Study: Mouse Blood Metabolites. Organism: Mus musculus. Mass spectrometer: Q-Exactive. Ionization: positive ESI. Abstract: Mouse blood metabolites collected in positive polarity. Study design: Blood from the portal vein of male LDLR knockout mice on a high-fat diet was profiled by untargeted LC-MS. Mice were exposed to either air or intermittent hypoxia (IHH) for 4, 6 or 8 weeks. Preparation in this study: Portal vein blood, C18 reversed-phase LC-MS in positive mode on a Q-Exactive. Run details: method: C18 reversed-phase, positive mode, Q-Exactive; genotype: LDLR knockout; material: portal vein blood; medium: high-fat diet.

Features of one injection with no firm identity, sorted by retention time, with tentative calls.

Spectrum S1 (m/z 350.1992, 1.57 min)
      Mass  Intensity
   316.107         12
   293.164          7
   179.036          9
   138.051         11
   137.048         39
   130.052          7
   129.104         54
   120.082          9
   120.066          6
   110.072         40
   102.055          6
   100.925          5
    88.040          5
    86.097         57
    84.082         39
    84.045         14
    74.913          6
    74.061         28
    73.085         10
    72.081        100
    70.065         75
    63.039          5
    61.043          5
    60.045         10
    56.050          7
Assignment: By mass alone: 120.082 C8H10N+, 102.055 C4H8NO2+, 86.097 C5H12N+, 84.082 C5H10N+, 84.045 C4H6NO+, 74.061 C3H8NO+, 72.081 C4H10N+, 70.065 C4H8N+, 60.045 C2H6NO+, 56.050 C3H6N+. Tentative formulas, best first: C16H32NO5S+ 0.17; C19H29ClN3O+ 0.10.

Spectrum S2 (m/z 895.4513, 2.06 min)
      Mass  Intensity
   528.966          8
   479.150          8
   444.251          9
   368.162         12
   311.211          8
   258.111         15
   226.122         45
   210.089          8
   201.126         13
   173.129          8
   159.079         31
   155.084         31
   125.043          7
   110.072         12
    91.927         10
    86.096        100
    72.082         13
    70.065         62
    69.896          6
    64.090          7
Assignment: By mass alone: 86.096 C5H12N+, 72.082 C4H10N+, 70.065 C4H8N+.

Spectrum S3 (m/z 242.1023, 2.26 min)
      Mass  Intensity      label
   242.104          5 C11H16NO5+ precursor
   224.095         19
   210.079         22
   201.056          4
   183.087          9
   182.081        100 C9H12NO3+ (C2H4O2 lost)
   169.071          6
   168.066         88 C8H10NO3+ (C3H6O2 lost)
   166.086         83 C9H12NO2+ (C2H4O3 lost)
   162.009          7
   150.058          5
   143.998          5
   131.976          5
   121.103          5
   112.052          4
    95.086          4 C7H11+ (C4H5NO5 lost)
    89.882          5
    86.097          5 C5H12N+ (C6H4O5 lost)
    84.960          8
    83.912          5
    81.071          7 C6H9+ (C5H7NO5 lost)
    57.071          5 C4H9+ (C7H7NO5 lost)
Assignment: Likely formula C11H15NO5 ([M+H]+, ion C11H16NO5+).

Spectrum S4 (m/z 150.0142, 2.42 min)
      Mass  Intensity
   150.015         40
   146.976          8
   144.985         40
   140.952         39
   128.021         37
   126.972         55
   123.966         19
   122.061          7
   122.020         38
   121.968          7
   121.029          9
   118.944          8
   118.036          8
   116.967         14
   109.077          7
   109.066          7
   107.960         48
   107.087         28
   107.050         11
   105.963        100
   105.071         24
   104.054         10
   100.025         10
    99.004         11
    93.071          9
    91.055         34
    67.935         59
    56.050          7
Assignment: Losses from the precursor: CO to 122.020.

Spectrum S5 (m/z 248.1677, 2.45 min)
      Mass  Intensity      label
   248.168          5 C12H26NO2S+ precursor
   232.148          9
   231.141        100 C12H23O2S+ (NH3 lost)
   226.959          6
   189.128          7
   171.140          8
   161.098          7
   154.133          6
   153.128         86 C10H17O+ (C2H9NOS lost)
   135.117         58 C10H15+ (C2H11NO2S lost)
   125.091          7
   124.089         59
   111.118          5
   109.102          7 C8H13+ (C4H13NO2S lost)
   107.086          9 C8H11+ (C4H15NO2S lost)
    97.066         12 C6H9O+ (C6H17NOS lost)
    95.086         20 C7H11+ (C5H15NO2S lost)
    93.071         11 C7H9+ (C5H17NO2S lost)
    91.928          5
    81.071         11 C6H9+ (C6H17NO2S lost)
    69.071         25 C5H9+ (C7H17NO2S lost)
    61.011         19 C2H5S+ (C10H21NO2 lost)
    59.050          5 C3H7O+ (C9H19NOS lost)
Assignment: Composition C12H26NO2S+; not identified further. A better scan would help confirm this.

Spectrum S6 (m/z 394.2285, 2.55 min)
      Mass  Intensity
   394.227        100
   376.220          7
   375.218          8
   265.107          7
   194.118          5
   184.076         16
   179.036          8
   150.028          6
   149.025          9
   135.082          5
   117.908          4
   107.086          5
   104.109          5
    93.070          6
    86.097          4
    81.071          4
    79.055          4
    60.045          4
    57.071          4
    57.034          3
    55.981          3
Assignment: Losses from the precursor: H2O to 376.220. By mass alone: 107.086 C8H11+, 93.070 C7H9+, 86.097 C5H12N+, 81.071 C6H9+, 79.055 C6H7+, 60.045 C2H6NO+, 57.071 C4H9+, 57.034 C3H5O+.

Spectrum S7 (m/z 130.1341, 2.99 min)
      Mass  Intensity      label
   130.134         12 C6H16N3+ precursor
   121.966          8
   114.055          7
   113.964         34
   113.107         12 C6H13N2+ (NH3 lost)
   113.071         32
   112.095          8
   107.951         11
    97.029          8
    97.010         14
    96.009         13
    90.055         14
    89.940          8
    88.076          7
    88.023         19
    88.004         18
    87.092         29 C4H11N2+ (C2H5N lost)
    87.004        100
    86.097         28 C5H12N+ (CH4N2 lost)
    86.060         16
    85.076         57 C4H9N2+ (C2H7N lost)
    84.081         29 C5H10N+ (CH6N2 lost)
    84.045         14
    72.081         94 C4H10N+ (C2H6N2 lost)
    72.045          8
    70.065         21 C4H8N+ (C2H8N2 lost)
    59.061         16 C2H7N2+ (C4H9N lost)
    55.055          7 C4H7+ (C2H9N3 lost)
Assignment: Likely formula C6H15N3 ([M+H]+, ion C6H16N3+).
Structure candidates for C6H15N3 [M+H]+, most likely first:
N=CCNCCCCN (in silico): 17%
other: 83%

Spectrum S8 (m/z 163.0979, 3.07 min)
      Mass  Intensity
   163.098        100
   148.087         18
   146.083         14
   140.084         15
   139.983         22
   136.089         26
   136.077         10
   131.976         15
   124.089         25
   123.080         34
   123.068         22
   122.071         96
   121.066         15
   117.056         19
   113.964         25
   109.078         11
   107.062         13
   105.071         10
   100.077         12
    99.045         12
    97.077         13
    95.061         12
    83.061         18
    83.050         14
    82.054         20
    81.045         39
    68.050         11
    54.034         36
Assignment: Composition C8H11N4+; not identified further.
